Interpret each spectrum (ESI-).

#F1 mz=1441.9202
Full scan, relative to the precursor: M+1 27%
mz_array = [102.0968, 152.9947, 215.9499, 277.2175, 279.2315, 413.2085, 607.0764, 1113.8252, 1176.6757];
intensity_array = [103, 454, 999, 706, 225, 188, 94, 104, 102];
Tentative composition C81H135O17P2-. It comes off at 13.4 min.

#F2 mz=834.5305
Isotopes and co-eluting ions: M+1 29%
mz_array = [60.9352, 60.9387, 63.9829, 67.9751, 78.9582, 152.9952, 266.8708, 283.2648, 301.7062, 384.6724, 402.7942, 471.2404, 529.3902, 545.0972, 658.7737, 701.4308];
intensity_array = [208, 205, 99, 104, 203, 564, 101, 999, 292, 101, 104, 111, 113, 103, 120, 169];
Tentative composition C46H77NO10P-. It comes off at 13.5 min.

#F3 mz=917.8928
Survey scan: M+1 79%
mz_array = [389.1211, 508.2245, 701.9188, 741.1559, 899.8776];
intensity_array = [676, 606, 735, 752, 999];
Tentative composition C60H117O5-. Much of the strong signal is not assigned to this ion. It comes off at 13.8 min.

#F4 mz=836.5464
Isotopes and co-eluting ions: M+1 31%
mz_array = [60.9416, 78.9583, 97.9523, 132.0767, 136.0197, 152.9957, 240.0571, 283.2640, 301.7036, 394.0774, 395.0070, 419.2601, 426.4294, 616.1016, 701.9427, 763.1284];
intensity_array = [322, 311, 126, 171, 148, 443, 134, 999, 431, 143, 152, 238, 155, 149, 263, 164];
Probably PS 40:5, C46H80NO10P, as [M-H]-. It comes off at 13.8 min.

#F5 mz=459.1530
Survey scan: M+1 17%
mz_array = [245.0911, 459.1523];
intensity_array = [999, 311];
Tentative formulas, best first: C21H23N4O8- 0.43. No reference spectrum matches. It comes off at 14.2 min.

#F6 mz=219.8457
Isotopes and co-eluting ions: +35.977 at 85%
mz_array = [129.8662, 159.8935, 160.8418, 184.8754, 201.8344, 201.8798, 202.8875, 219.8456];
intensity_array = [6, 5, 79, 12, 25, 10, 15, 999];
Reads as inorganic or metal-containing ion. Confidence 0.80. It comes off at 14.2 min.

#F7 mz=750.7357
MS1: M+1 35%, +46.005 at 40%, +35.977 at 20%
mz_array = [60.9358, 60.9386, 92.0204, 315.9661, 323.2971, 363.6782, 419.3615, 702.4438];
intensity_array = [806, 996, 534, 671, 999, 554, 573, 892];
Tentative composition C48H96NO4-. Much of the strong signal is not assigned to this ion. It comes off at 14.3 min.

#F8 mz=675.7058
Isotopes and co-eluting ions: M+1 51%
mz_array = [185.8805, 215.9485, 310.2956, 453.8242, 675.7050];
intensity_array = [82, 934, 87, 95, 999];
Reads as inorganic or metal-containing ion. Confidence 0.65. It comes off at 14.5 min.

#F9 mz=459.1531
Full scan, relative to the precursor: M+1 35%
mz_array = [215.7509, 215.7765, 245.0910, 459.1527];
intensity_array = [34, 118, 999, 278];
Tentative formulas, best first: C21H23N4O8- 0.29. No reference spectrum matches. It comes off at 14.6 min.

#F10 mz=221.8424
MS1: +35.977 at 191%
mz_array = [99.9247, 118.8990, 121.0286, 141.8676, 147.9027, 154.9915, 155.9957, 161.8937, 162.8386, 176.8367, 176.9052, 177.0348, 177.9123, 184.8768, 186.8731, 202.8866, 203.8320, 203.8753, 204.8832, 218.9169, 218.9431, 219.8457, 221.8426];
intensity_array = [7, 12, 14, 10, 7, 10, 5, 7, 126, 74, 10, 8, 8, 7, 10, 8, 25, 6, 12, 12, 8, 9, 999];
Reads as inorganic or metal-containing ion. Confidence 0.80. It comes off at 14.6 min.

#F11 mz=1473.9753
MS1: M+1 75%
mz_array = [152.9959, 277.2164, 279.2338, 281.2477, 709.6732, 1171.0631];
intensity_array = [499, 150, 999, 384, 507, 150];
Tentative composition C83H143O17P2-. This scan alone may not settle the call. Confidence 0.76. It comes off at 14.6 min.
Assigned peaks: 152.9959 C3H6O5P-; 279.2338 C18H31O2-

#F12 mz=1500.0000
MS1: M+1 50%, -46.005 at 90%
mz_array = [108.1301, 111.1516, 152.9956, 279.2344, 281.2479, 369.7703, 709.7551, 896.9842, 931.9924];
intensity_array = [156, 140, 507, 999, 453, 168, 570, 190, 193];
Tentative composition C85H145O17P2-. It comes off at 14.6 min.

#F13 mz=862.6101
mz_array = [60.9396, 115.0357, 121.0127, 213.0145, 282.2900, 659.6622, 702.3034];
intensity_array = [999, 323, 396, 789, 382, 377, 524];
Tentative composition C46H88NO11S-. The spectrum may be mixed. It comes off at 15.5 min.

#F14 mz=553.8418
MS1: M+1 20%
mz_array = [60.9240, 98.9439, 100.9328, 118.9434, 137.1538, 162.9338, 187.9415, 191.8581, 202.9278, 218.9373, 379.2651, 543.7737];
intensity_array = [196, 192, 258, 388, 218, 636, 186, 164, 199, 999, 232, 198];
Reads as inorganic or metal-containing ion. Confidence 0.65. It comes off at 15.5 min.

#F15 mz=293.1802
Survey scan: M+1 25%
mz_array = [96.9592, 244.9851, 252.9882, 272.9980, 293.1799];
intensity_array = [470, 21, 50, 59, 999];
Ion C14H29O4S-, likely [M-H]- of C14H30O4S; structure open. It comes off at 15.7 min.

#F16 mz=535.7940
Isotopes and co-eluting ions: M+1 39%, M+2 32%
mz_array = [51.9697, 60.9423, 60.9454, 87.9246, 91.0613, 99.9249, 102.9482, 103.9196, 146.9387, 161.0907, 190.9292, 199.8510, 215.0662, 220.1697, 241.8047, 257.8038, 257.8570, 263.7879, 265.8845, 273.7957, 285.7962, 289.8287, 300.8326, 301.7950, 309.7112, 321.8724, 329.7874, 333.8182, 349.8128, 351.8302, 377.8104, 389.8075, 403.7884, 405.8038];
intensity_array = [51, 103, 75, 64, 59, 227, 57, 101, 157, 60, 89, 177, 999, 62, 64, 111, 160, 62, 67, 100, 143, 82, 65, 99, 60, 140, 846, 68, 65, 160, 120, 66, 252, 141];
Reads as inorganic or metal-containing ion. Confidence 0.80. It comes off at 16.0 min.

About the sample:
Species: Danio rerio
Mass spectrometer: Thermo Q Exactive HF-X Orbitrap
Method: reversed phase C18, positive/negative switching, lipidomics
Material: muscle
Time: 4 weeks
Genotype: tango2 mutant
Sample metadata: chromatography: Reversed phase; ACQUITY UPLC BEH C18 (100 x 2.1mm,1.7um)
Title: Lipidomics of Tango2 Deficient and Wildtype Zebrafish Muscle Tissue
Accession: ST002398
